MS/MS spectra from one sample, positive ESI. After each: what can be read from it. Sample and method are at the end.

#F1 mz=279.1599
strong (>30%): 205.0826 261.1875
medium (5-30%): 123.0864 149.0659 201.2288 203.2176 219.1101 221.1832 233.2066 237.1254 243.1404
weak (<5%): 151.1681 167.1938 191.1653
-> Ion formula C16H23O4+; adduct and structure open. This scan alone may not settle the call. Some main peaks are unassigned, so the spectrum may be mixed. Eluted at 1.6 min.

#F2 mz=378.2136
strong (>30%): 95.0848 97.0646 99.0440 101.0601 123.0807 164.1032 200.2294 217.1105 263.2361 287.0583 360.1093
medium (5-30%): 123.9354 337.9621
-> Best ion formula, uncertain: C17H32NO8+. This scan alone may not settle the call. Eluted at 1.6 min.

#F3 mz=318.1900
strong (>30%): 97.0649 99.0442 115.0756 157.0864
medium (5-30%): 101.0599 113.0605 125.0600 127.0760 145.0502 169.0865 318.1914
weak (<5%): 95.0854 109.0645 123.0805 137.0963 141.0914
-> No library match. No confident formula. Low-mass fragments fit 169.0865 C9H13O3+, 157.0864 C8H13O3+, 145.0502 C6H9O4+, 127.0760 C7H11O2+, 125.0600 C7H9O2+, 115.0756 C6H11O2+, 113.0605 C6H9O2+, 101.0599 C5H9O2+, 99.0442 C5H7O2+, 97.0649 C6H9O+. Eluted at 1.7 min.

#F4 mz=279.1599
strong (>30%): 149.0239 [C8H5O3+ loss of C8H18O] 279.1582 [C16H23O4+ (precursor)]
medium (5-30%): 109.1014 [C8H13+ loss of C8H10O4] 111.0446 [C6H7O2+ loss of C10H16O2] 123.0808 [C8H11O+ loss of C8H12O3] 137.0968 [C9H13O+ loss of C7H10O3] 151.1120 [C10H15O+ loss of C6H8O3] 177.1280 [C12H17O+ loss of C4H6O3] 191.1052 219.1014 [C13H15O3+ loss of C3H8O] 221.1164 233.1171 [C14H17O3+ loss of C2H6O] 233.1555 243.1381 [C16H19O2+ loss of 2 H2O] 261.1122 261.1485 [C16H21O3+ loss of H2O] 261.1861 261.2215
-> Ion C16H23O4+, likely [M+H]+ of C16H22O4; structure open. Eluted at 1.7 min.
Ranked candidates for C16H22O4 [M+H]+: Dibutyl phthalate, CCCCOC(=O)c1ccccc1C(=O)OCCCC: 0.17; Octyl hydrogen phthalate, CCCCCCCCOC(=O)c1ccccc1C(=O)O: 0.05; not listed: 0.78

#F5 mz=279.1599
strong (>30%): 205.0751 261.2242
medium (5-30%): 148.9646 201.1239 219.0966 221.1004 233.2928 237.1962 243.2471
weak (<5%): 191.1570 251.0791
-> Ion formula C16H23O4+; adduct and structure open. This scan alone may not settle the call. Some main peaks are unassigned, so the spectrum may be mixed. Eluted at 1.7 min.

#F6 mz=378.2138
strong (>30%): 97.0650 [C6H9O+] 99.0440 [C5H7O2+] 107.8513 111.0816 [C7H11O+] 113.0595 [C6H9O2+] 115.0760 [C6H11O2+] 123.0816 [C8H11O+] 131.0713 [C6H11O3+] 141.0911 [C8H13O2+] 175.8782 272.8147 319.7328 333.3466 360.2122
medium (5-30%): 91.0640 106.9299 243.1433 313.2468
-> Best ion formula, uncertain: C18H28N5O4+. This scan alone may not settle the call. Eluted at 1.8 min.

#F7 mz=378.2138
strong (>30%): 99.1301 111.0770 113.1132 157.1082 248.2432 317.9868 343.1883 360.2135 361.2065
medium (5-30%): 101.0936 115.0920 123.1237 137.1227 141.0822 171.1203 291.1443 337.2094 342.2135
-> Best ion formula, uncertain: C18H28N5O4+. This scan alone may not settle the call. Eluted at 1.8 min.

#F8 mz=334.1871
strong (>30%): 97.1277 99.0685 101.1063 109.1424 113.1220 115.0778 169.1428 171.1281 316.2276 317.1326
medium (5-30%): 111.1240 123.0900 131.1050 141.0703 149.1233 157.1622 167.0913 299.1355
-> Ion formula C15H28NO7+; adduct and structure open. This scan alone may not settle the call. Some main peaks are unassigned, so the spectrum may be mixed. Eluted at 1.9 min.

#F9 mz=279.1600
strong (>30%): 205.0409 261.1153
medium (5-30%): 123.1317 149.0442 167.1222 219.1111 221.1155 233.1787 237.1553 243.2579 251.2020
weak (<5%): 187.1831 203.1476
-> Ion formula C16H23O4+; adduct and structure open. This scan alone may not settle the call. Some main peaks are unassigned, so the spectrum may be mixed. Eluted at 1.9 min.

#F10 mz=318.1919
strong (>30%): 97.0648 [C6H9O+] 99.0441 [C5H7O2+] 157.0864 [C8H13O3+ loss of C7H15NO3]
medium (5-30%): 95.0855 [C7H11+] 101.0600 [C5H9O2+] 115.0754 [C6H11O2+] 123.0808 [C8H11O+ loss of C7H17NO5] 141.0913 [C8H13O2+ loss of C7H15NO4] 169.0865 [C9H13O3+ loss of C6H15NO3]
weak (<5%): 111.0446 [C6H7O2+] 113.0600 [C6H9O2+]
-> Ion C15H28NO6+, likely [M+NH4]+ of C15H24O6; structure open. Eluted at 2.0 min.
Ranked candidates for C15H24O6 [M+NH4]+: CC=COC1C(C2COC(C)(C)O2)OC2OC(C)(C)OC21: 0.11; not listed: 0.89

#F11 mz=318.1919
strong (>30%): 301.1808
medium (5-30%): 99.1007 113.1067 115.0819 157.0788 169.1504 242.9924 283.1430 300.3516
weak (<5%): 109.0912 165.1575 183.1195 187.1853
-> Ion formula C15H28NO6+; adduct and structure open. This scan alone may not settle the call. Some main peaks are unassigned, so the spectrum may be mixed. Eluted at 2.0 min.

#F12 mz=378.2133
strong (>30%): 97.0649 [C6H9O+] 99.0444 [C5H7O2+] 115.0759 [C6H11O2+] 123.0811 [C8H11O+] 141.0906 [C8H13O2+] 188.0796 246.7509 307.0827 334.9271 338.0577 348.0881 360.1146 360.2597
-> Best ion formula, uncertain: C17H32NO8+. This scan alone may not settle the call. Eluted at 2.0 min.

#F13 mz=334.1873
strong (>30%): 97.0649 [C6H9O+] 99.0442 [C5H7O2+] 101.0599 [C5H9O2+] 109.0652 [C7H9O+] 113.0603 [C6H9O2+] 115.0757 [C6H11O2+] 123.0809 [C8H11O+] 131.0709 [C6H11O3+] 169.0861 [C9H13O3+ loss of C6H15NO4]
medium (5-30%): 95.0854 [C7H11+] 103.0389 [C4H7O3+] 111.0444 [C6H7O2+] 111.0806 [C7H11O+] 125.0601 [C7H9O2+] 137.0976 157.0872 [C8H13O3+ loss of C7H15NO4] 274.1808 316.1923
-> Ion C15H28NO7+, likely [M+NH4]+ of C15H24O7; structure open. This scan alone may not settle the call. Eluted at 2.1 min.

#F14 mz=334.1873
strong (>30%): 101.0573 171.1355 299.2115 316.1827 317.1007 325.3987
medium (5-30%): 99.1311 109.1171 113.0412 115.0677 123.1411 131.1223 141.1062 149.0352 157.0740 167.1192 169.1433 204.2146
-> Best ion formula, uncertain: C15H28NO7+. This scan alone may not settle the call. Some main peaks are unassigned, so the spectrum may be mixed. Eluted at 2.1 min.

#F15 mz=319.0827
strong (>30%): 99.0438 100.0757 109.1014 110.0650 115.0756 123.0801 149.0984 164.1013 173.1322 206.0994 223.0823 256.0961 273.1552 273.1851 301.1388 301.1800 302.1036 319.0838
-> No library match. No confident formula. Low-mass fragments fit 115.0756 C6H11O2+, 109.1014 C8H13+, 100.0757 C5H10NO+. Eluted at 2.2 min.

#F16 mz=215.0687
strong (>30%): 97.0051 [CH6O3P+ loss of C5H10O3] 119.0706 [C5H11O3+ loss of CH5O3P]
medium (5-30%): 101.0599 [C5H9O2+ loss of CH7O4P] 137.0813 165.0316 [C5H10O4P+ loss of CH6O2] 215.0690 [C6H16O6P+ (precursor)]
-> Best ion formula, uncertain: C6H16O6P+. Class: Organic phosphonic acids and derivatives. Eluted at 2.3 min.

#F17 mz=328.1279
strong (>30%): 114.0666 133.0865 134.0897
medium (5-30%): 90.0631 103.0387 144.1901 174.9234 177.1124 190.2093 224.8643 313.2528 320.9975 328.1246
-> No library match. No confident formula. Low-mass fragments fit 133.0865 C6H13O3+, 114.0666 C4H8N3O+. Often a marker: 133.0865 (polyethylene glycol unit); isomers are possible. Eluted at 2.3 min.

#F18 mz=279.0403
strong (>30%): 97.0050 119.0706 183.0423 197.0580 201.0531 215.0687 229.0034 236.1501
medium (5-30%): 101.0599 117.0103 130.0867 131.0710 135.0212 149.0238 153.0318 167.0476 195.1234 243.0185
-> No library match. Tentative formulas, best first: C6H17O8P2+ (83% of fragment height). Mass differences fit 2 H2O to 243.0185. Low-mass fragments fit 131.0710 C6H11O3+, 119.0706 C5H11O3+. Eluted at 2.3 min.

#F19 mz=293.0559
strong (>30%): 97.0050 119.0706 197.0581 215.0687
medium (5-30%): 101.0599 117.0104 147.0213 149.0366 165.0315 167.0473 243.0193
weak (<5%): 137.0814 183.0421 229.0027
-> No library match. Tentative formulas, best first: C7H19O8P2+ (95% of fragment height); C12H15NaO5P+ (95% of fragment height). Low-mass fragments fit 119.0706 C5H11O3+, 101.0599 C5H9O2+. Eluted at 2.4 min.

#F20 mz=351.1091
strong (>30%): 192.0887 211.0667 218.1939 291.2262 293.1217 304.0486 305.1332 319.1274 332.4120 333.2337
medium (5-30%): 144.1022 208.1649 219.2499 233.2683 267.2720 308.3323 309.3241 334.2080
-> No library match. No confident formula. Low-mass fragments fit 144.1022 C7H14NO2+. Eluted at 2.4 min.

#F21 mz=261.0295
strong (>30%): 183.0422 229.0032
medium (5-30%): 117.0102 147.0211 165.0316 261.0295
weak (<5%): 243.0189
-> Likely metal adduct ion. Eluted at 2.4 min.

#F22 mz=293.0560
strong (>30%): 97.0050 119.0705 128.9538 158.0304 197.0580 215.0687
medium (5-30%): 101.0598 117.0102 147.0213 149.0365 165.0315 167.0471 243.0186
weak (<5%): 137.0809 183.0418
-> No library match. Tentative formulas, best first: C7H19O8P2+ (79% of fragment height). Low-mass fragments fit 101.0598 C5H9O2+. Eluted at 2.5 min.

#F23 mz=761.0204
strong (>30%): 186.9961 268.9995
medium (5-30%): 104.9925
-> Reads as salt cluster ion (C18H27O18Na10+). Eluted at 2.7 min.

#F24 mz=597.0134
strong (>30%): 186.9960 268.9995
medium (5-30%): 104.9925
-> Reads as salt cluster ion (C14H21O14Na8+). Eluted at 2.8 min.

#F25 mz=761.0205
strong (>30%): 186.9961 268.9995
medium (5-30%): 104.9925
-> Reads as salt cluster ion (C18H27O18Na10+). Eluted at 2.8 min.

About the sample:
MS platform: LTQ Velos ETD
Run type: pooled QC
Method: LC-MS/MS lipidomics, positive mode
Project: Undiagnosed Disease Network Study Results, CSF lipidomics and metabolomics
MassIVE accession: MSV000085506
